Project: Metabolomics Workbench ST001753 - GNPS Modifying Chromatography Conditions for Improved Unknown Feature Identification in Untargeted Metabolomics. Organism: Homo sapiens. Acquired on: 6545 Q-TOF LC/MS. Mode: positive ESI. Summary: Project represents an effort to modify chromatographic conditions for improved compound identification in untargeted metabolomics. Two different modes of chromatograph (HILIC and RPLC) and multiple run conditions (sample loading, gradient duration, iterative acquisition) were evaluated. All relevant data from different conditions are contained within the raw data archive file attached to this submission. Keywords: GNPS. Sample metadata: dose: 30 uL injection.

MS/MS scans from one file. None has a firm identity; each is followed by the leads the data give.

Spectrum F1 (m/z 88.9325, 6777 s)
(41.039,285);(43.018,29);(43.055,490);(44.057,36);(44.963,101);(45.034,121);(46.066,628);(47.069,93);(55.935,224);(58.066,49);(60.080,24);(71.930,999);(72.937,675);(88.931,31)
Reads as iron adduct ion (FeHO2+).

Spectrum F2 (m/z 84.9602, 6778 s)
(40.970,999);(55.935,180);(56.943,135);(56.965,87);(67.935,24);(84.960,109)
Reads as inorganic or metal-containing ion.

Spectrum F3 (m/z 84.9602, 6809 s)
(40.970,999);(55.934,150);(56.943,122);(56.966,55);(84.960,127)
Reads as inorganic or metal-containing ion.

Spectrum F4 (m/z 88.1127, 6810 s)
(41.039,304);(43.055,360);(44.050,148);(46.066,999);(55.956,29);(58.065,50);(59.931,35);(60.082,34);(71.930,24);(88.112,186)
C5H14N+; most likely C5H13N as [M+H]+. No structure assigned. Likely class: Organonitrogen compounds.
Possible structures for C5H13N [M+H]+ (probability): N-ethylpropan-1-amine, CCCNCC, p=16%; N,N-dimethylpropan-1-amine, CCCN(C)C, p=8%; N-ethylpropan-2-amine, CCNC(C)C, p=4%; methanidyl-methyl-propan-2-ylazanium, [CH2-][NH+](C)C(C)C, p=3%; not listed, p=69%
Peak assignments: 88.112 = C5H14N+ (precursor); 58.065 = C3H8N+; 46.066 = C2H8N+; 44.050 = C2H6N+; 43.055 = C3H7+; 41.039 = C3H5+

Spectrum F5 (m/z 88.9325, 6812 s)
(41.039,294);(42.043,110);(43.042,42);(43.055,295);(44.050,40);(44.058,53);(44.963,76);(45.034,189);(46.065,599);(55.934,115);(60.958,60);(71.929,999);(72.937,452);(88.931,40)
Reads as iron adduct ion (FeHO2+).

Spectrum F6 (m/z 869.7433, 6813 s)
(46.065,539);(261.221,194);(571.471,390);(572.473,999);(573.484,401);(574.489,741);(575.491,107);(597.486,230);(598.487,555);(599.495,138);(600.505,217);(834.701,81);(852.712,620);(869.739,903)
Losses from the precursor: NH3 to 852.712. Fragments with one fitting formula: 46.065 C2H8N+.

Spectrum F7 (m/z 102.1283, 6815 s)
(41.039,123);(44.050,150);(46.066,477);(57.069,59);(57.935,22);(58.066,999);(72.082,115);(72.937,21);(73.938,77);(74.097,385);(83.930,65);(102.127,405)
Likely Triethylamine, CCN(CC)CC (C6H15N, [M+H]+). Likely class: Organonitrogen compounds.
Possible structures for C6H15N [M+H]+ (probability): Triethylamine, CCN(CC)CC, p=80%; not listed, p=20%
Peak assignments: 102.127 = C6H16N+ (precursor); 74.097 = C4H12N+; 58.066 = C3H8N+; 57.069 = C4H9+; 46.066 = C2H8N+; 44.050 = C2H6N+; 41.039 = C3H5+

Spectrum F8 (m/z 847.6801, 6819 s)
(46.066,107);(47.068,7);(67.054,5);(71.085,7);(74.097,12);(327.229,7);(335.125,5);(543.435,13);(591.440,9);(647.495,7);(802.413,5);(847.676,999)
The ion is C53H92NaO6+. This ion alone may not settle the call.

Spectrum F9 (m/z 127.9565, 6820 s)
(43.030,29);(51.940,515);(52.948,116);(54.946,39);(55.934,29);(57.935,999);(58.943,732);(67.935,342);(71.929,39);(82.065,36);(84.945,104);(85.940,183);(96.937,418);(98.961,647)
Reads as inorganic or metal-containing ion.

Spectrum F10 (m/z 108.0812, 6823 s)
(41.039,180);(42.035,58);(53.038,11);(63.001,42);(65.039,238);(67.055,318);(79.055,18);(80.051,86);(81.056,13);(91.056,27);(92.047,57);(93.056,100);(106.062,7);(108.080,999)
Best ion formula, uncertain: C7H10N+. The call may need more than this one scan.
Peak assignments: 108.080 = C7H10N+ (precursor); 79.055 = C6H7+; 67.055 = C5H7+; 65.039 = C5H5+; 42.035 = C2H4N+; 41.039 = C3H5+

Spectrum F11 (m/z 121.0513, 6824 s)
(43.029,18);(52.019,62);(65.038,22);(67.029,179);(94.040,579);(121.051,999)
Likely Purine, c1ncc2nc[nH]c2n1 (C5H4N4, [M+H]+).
Possible structures for C5H4N4 [M+H]+ (probability): Purine, c1ncc2nc[nH]c2n1, p=86%; not listed, p=14%
Peak assignments: 121.051 = C5H5N4+ (precursor); 94.040 = C4H4N3+; 67.029 = C3H3N2+; 52.019 = C3H2N+

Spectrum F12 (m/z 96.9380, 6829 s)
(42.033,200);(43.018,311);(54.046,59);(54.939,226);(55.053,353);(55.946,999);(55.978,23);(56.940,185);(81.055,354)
Reads as inorganic or metal-containing ion. A better scan would help confirm this.

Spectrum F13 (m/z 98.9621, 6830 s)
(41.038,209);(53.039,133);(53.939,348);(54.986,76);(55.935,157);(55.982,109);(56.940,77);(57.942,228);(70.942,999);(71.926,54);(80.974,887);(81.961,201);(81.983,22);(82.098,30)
Reads as inorganic or metal-containing ion.

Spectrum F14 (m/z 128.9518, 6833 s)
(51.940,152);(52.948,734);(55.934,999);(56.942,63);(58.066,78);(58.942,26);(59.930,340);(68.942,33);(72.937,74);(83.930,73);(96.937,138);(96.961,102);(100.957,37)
Reads as inorganic or metal-containing ion.

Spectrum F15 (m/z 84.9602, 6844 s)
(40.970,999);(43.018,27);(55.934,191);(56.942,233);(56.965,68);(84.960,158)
Reads as inorganic or metal-containing ion.

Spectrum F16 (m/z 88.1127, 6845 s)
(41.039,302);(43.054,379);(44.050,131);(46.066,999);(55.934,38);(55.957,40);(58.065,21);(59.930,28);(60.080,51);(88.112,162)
C5H14N+; most likely C5H13N as [M+H]+. No structure assigned. Likely class: Organonitrogen compounds.
Possible structures for C5H13N [M+H]+ (probability): N-ethylpropan-1-amine, CCCNCC, p=16%; N,N-dimethylpropan-1-amine, CCCN(C)C, p=8%; N-ethylpropan-2-amine, CCNC(C)C, p=4%; methanidyl-methyl-propan-2-ylazanium, [CH2-][NH+](C)C(C)C, p=3%; not listed, p=69%
Peak assignments: 88.112 = C5H14N+ (precursor); 60.080 = C3H10N+; 46.066 = C2H8N+; 44.050 = C2H6N+; 43.054 = C3H7+; 41.039 = C3H5+

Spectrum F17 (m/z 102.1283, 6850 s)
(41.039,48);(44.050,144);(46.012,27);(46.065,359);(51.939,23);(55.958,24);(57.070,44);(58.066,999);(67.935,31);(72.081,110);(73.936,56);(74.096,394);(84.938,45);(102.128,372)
Likely Triethylamine, CCN(CC)CC (C6H15N, [M+H]+). Likely class: Organonitrogen compounds.
Possible structures for C6H15N [M+H]+ (probability): Triethylamine, CCN(CC)CC, p=80%; not listed, p=20%
Peak assignments: 102.128 = C6H16N+ (precursor); 74.096 = C4H12N+; 72.081 = C4H10N+; 58.066 = C3H8N+; 57.070 = C4H9+; 46.065 = C2H8N+; 44.050 = C2H6N+; 41.039 = C3H5+

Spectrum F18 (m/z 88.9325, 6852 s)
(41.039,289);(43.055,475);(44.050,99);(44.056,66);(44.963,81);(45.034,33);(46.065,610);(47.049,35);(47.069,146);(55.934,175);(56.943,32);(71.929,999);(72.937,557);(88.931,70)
Reads as iron adduct ion (FeHO2+).

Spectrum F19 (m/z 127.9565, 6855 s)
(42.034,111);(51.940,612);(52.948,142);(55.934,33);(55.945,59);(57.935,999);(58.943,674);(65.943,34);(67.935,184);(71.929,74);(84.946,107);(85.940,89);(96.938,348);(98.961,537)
Reads as inorganic or metal-containing ion.

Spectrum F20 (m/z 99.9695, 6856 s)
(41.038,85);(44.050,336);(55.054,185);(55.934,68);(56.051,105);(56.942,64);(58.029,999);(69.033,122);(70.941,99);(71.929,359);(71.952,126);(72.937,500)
Not annotated.

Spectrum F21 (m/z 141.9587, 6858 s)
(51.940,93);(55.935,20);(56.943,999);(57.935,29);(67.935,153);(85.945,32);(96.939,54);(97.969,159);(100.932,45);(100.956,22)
Reads as inorganic or metal-containing ion.

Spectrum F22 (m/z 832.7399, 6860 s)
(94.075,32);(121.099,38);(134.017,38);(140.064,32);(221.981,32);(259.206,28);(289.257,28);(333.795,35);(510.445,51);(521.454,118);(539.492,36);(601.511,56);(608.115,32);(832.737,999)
Best ion formula, uncertain: C52H98NO6+.

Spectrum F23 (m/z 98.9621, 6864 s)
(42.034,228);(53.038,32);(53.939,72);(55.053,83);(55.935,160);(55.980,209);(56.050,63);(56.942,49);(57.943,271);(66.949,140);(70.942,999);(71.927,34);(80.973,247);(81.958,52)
Reads as inorganic or metal-containing ion.

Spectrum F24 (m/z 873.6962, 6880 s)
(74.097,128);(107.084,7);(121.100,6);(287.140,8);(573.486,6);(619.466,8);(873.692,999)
The ion is C55H94NaO6+. This ion alone may not settle the call.

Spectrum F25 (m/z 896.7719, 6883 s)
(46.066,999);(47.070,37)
Best ion formula, uncertain: C57H102NO6+.

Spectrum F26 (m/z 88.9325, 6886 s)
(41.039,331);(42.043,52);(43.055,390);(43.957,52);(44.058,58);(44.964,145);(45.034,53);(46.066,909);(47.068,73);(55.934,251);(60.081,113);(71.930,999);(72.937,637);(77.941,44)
Reads as iron adduct ion (FeHO2+).

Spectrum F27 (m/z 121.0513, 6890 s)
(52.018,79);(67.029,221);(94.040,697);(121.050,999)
Likely Purine, c1ncc2nc[nH]c2n1 (C5H4N4, [M+H]+).
Possible structures for C5H4N4 [M+H]+ (probability): Purine, c1ncc2nc[nH]c2n1, p=86%; not listed, p=14%
Peak assignments: 121.050 = C5H5N4+ (precursor); 94.040 = C4H4N3+; 67.029 = C3H3N2+; 52.018 = C3H2N+

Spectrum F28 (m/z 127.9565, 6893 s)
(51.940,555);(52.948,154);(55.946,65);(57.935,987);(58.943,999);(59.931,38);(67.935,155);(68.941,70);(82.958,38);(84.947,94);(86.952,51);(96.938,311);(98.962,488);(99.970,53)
Reads as inorganic or metal-containing ion.

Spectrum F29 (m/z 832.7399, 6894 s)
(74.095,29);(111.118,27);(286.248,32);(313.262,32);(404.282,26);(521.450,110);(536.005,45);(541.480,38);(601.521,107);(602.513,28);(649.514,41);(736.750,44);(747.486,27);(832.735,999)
Best ion formula, uncertain: C52H98NO6+.
